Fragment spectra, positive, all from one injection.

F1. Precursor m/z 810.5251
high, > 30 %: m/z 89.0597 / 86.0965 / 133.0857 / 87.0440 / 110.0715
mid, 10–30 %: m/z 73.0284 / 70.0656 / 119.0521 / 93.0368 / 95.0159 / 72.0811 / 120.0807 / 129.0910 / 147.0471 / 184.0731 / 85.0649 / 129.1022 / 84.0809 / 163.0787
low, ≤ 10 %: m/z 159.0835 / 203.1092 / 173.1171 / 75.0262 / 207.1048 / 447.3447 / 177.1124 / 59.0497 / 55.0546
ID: Low-mass fragments fit 173.1171 C9H17O3+, 133.0857 C6H13O3+, 129.1022 C6H13N2O+, 129.0910 C7H13O2+, 120.0807 C8H10N+, 110.0715 C5H8N3+, 89.0597 C4H9O2+, 87.0440 C4H7O2+, 86.0965 C5H12N+, 85.0649 C5H9O+, 84.0809 C5H10N+, 73.0284 C3H5O2+, 72.0811 C4H10N+, 70.0656 C4H8N+, 59.0497 C3H7O+. Often a marker: 133.0857 (polyethylene glycol unit), 120.0807 (phenylalanine immonium), 110.0715 (histidine immonium); isomers are possible. RT 4.6 min.

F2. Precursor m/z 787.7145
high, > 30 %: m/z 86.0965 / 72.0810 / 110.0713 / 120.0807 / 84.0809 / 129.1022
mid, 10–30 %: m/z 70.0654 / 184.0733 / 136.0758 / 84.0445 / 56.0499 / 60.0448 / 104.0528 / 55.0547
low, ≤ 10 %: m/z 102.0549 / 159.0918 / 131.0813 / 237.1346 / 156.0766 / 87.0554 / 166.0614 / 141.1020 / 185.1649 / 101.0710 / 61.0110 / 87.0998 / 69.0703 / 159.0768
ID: Low-mass fragments fit 159.0918 C10H11N2+, 156.0766 C6H10N3O2+, 141.1020 C7H13N2O+, 136.0758 C8H10NO+, 131.0813 C5H11N2O2+, 129.1022 C6H13N2O+, 120.0807 C8H10N+, 110.0713 C5H8N3+, 102.0549 C4H8NO2+, 101.0710 C4H9N2O+, 87.0554 C3H7N2O+, 86.0965 C5H12N+, 84.0809 C5H10N+, 84.0445 C4H6NO+, 72.0810 C4H10N+, 70.0654 C4H8N+, 69.0703 C5H9+, 60.0448 C2H6NO+, 56.0499 C3H6N+, 55.0547 C4H7+. Often a marker: 136.0758 (tyrosine immonium), 120.0807 (phenylalanine immonium), 110.0713 (histidine immonium); isomers are possible. RT 4.6 min.

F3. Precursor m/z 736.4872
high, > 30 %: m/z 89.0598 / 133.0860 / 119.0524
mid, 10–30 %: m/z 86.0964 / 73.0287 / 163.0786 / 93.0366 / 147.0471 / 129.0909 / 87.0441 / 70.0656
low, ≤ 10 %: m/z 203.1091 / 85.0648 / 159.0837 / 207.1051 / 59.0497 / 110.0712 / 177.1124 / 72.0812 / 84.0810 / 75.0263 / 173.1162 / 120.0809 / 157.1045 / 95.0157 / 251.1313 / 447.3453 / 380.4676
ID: Low-mass fragments fit 133.0860 C6H13O3+, 129.0909 C7H13O2+, 120.0809 C8H10N+, 110.0712 C5H8N3+, 89.0598 C4H9O2+, 87.0441 C4H7O2+, 86.0964 C5H12N+, 85.0648 C5H9O+, 84.0810 C5H10N+, 73.0287 C3H5O2+, 72.0812 C4H10N+, 70.0656 C4H8N+, 59.0497 C3H7O+. Often a marker: 133.0860 (polyethylene glycol unit), 89.0598 (polyethylene glycol unit), 86.0964 (leucine or isoleucine immonium); isomers are possible. RT 4.7 min.

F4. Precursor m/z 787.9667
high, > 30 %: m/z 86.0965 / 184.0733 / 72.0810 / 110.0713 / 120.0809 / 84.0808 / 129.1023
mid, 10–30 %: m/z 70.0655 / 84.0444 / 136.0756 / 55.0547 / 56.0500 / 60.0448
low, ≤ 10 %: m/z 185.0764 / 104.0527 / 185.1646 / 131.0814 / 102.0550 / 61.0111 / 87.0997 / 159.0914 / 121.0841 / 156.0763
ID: Low-mass fragments fit 136.0756 C8H10NO+, 129.1023 C6H13N2O+, 120.0809 C8H10N+, 110.0713 C5H8N3+, 86.0965 C5H12N+, 84.0808 C5H10N+, 84.0444 C4H6NO+, 72.0810 C4H10N+, 70.0655 C4H8N+, 60.0448 C2H6NO+, 56.0500 C3H6N+, 55.0547 C4H7+. Often a marker: 136.0756 (tyrosine immonium), 120.0809 (phenylalanine immonium), 110.0713 (histidine immonium); isomers are possible. RT 4.8 min.

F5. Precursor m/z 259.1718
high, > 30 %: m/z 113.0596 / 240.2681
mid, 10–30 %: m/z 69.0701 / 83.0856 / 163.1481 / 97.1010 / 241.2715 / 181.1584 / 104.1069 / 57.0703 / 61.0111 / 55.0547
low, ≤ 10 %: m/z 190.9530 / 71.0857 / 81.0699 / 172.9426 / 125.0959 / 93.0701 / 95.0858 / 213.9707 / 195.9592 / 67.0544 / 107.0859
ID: Low-mass fragments fit 125.0959 C8H13O+, 113.0596 C6H9O2+, 97.1010 C7H13+, 95.0858 C7H11+, 83.0856 C6H11+, 81.0699 C6H9+, 71.0857 C5H11+, 69.0701 C5H9+, 57.0703 C4H9+, 55.0547 C4H7+. RT 4.8 min.

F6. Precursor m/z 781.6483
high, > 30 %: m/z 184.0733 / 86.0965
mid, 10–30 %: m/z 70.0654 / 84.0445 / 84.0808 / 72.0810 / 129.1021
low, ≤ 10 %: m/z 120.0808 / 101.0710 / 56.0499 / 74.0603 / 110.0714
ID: Low-mass fragments fit 129.1021 C6H13N2O+, 120.0808 C8H10N+, 110.0714 C5H8N3+, 101.0710 C4H9N2O+, 86.0965 C5H12N+, 84.0808 C5H10N+, 84.0445 C4H6NO+, 74.0603 C3H8NO+, 72.0810 C4H10N+, 70.0654 C4H8N+, 56.0499 C3H6N+. Often a marker: 84.0445 (glutamate or glutamine fragment), 70.0654 (proline immonium); isomers are possible. RT 5.3 min.

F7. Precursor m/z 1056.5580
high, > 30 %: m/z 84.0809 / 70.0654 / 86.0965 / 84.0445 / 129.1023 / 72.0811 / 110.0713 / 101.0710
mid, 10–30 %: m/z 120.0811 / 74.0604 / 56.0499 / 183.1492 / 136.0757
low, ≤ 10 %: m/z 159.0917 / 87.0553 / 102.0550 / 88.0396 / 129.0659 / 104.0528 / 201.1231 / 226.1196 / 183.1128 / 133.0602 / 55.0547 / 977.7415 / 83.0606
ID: Low-mass fragments fit 159.0917 C10H11N2+, 136.0757 C8H10NO+, 129.1023 C6H13N2O+, 129.0659 C5H9N2O2+, 120.0811 C8H10N+, 110.0713 C5H8N3+, 102.0550 C4H8NO2+, 101.0710 C4H9N2O+, 88.0396 C3H6NO2+, 87.0553 C3H7N2O+, 86.0965 C5H12N+, 84.0809 C5H10N+, 84.0445 C4H6NO+, 74.0604 C3H8NO+, 72.0811 C4H10N+, 70.0654 C4H8N+, 56.0499 C3H6N+. Often a marker: 136.0757 (tyrosine immonium), 120.0811 (phenylalanine immonium), 110.0713 (histidine immonium); isomers are possible. RT 5.4 min.

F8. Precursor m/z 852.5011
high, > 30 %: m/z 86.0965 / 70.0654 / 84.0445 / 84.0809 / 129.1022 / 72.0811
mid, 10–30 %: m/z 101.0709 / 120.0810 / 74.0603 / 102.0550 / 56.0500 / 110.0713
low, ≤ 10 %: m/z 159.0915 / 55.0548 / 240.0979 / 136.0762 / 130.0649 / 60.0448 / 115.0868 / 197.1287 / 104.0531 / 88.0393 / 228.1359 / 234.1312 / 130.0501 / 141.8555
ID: Low-mass fragments fit 159.0915 C10H11N2+, 136.0762 C8H10NO+, 129.1022 C6H13N2O+, 120.0810 C8H10N+, 110.0713 C5H8N3+, 102.0550 C4H8NO2+, 101.0709 C4H9N2O+, 86.0965 C5H12N+, 84.0809 C5H10N+, 84.0445 C4H6NO+, 74.0603 C3H8NO+, 72.0811 C4H10N+, 70.0654 C4H8N+, 56.0500 C3H6N+, 55.0548 C4H7+. Often a marker: 120.0810 (phenylalanine immonium), 86.0965 (leucine or isoleucine immonium), 84.0809 (lysine or pipecolate immonium); isomers are possible. RT 5.6 min.

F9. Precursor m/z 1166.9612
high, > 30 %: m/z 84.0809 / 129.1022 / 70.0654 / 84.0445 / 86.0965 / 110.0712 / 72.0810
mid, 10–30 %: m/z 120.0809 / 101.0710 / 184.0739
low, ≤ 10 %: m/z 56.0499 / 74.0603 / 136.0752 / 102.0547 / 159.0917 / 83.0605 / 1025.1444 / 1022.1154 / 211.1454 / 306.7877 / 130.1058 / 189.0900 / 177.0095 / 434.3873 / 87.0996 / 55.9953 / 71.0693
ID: Low-mass fragments fit 159.0917 C10H11N2+, 129.1022 C6H13N2O+, 120.0809 C8H10N+, 110.0712 C5H8N3+, 102.0547 C4H8NO2+, 101.0710 C4H9N2O+, 86.0965 C5H12N+, 84.0809 C5H10N+, 84.0445 C4H6NO+, 83.0605 C4H7N2+, 74.0603 C3H8NO+, 72.0810 C4H10N+, 70.0654 C4H8N+, 56.0499 C3H6N+. Often a marker: 120.0809 (phenylalanine immonium), 110.0712 (histidine immonium), 84.0809 (lysine or pipecolate immonium); isomers are possible. RT 5.6 min.

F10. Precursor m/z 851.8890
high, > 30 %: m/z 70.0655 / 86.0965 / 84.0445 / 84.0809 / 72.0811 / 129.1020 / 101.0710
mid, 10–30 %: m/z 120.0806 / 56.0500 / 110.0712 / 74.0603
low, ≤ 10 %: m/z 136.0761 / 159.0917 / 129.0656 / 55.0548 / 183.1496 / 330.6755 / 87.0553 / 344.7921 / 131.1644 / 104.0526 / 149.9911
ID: Low-mass fragments fit 159.0917 C10H11N2+, 136.0761 C8H10NO+, 129.1020 C6H13N2O+, 129.0656 C5H9N2O2+, 120.0806 C8H10N+, 110.0712 C5H8N3+, 101.0710 C4H9N2O+, 87.0553 C3H7N2O+, 86.0965 C5H12N+, 84.0809 C5H10N+, 84.0445 C4H6NO+, 74.0603 C3H8NO+, 72.0811 C4H10N+, 70.0655 C4H8N+, 56.0500 C3H6N+, 55.0548 C4H7+. Often a marker: 120.0806 (phenylalanine immonium), 110.0712 (histidine immonium), 86.0965 (leucine or isoleucine immonium); isomers are possible. RT 5.6 min.

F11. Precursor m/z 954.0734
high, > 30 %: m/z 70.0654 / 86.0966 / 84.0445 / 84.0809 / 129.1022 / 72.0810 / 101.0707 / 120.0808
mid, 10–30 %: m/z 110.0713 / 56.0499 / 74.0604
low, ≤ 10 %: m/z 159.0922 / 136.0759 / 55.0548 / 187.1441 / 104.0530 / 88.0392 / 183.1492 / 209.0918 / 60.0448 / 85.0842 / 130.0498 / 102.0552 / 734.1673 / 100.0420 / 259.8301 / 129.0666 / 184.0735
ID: Low-mass fragments fit 159.0922 C10H11N2+, 136.0759 C8H10NO+, 130.0498 C5H8NO3+, 129.1022 C6H13N2O+, 120.0808 C8H10N+, 110.0713 C5H8N3+, 102.0552 C4H8NO2+, 101.0707 C4H9N2O+, 88.0392 C3H6NO2+, 86.0966 C5H12N+, 84.0809 C5H10N+, 84.0445 C4H6NO+, 74.0604 C3H8NO+, 72.0810 C4H10N+, 70.0654 C4H8N+, 60.0448 C2H6NO+, 56.0499 C3H6N+, 55.0548 C4H7+. Often a marker: 120.0808 (phenylalanine immonium), 110.0713 (histidine immonium), 84.0809 (lysine or pipecolate immonium); isomers are possible. RT 5.7 min.

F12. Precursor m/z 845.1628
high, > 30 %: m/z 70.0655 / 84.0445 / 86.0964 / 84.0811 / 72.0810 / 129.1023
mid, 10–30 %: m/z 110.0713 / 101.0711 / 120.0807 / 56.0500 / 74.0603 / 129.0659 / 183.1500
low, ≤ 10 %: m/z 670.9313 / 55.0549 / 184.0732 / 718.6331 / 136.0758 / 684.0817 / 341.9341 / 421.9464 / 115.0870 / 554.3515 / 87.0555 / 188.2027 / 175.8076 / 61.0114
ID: Low-mass fragments fit 136.0758 C8H10NO+, 129.1023 C6H13N2O+, 129.0659 C5H9N2O2+, 120.0807 C8H10N+, 115.0870 C5H11N2O+, 110.0713 C5H8N3+, 101.0711 C4H9N2O+, 87.0555 C3H7N2O+, 86.0964 C5H12N+, 84.0811 C5H10N+, 84.0445 C4H6NO+, 74.0603 C3H8NO+, 72.0810 C4H10N+, 70.0655 C4H8N+, 56.0500 C3H6N+, 55.0549 C4H7+. Often a marker: 120.0807 (phenylalanine immonium), 110.0713 (histidine immonium), 84.0811 (lysine or pipecolate immonium); isomers are possible. RT 5.7 min.

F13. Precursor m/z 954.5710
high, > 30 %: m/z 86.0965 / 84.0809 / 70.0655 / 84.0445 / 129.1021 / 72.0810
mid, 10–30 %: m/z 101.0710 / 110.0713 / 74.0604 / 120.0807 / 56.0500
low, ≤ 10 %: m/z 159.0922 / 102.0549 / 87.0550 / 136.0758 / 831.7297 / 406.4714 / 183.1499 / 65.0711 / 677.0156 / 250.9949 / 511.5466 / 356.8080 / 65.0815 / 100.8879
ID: Low-mass fragments fit 159.0922 C10H11N2+, 136.0758 C8H10NO+, 129.1021 C6H13N2O+, 120.0807 C8H10N+, 110.0713 C5H8N3+, 102.0549 C4H8NO2+, 101.0710 C4H9N2O+, 87.0550 C3H7N2O+, 86.0965 C5H12N+, 84.0809 C5H10N+, 84.0445 C4H6NO+, 74.0604 C3H8NO+, 72.0810 C4H10N+, 70.0655 C4H8N+, 56.0500 C3H6N+. Often a marker: 120.0807 (phenylalanine immonium), 110.0713 (histidine immonium), 86.0965 (leucine or isoleucine immonium); isomers are possible. RT 5.7 min.

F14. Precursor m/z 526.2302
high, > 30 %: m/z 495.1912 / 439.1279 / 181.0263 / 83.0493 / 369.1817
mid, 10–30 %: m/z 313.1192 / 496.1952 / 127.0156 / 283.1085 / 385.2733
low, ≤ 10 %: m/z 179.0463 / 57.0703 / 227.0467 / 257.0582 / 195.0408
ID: Low-mass fragments fit 83.0493 C5H7O+, 57.0703 C4H9+. RT 5.7 min.

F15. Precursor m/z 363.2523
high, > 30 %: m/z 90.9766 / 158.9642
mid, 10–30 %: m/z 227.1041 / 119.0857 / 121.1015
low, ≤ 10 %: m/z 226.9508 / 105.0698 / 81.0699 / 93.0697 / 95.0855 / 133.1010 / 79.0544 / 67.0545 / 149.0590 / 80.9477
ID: C22H35O4+; most likely C22H34O4 as [M+H]+. No structure assigned. Some main peaks are unassigned, so the spectrum may be mixed. RT 5.8 min.
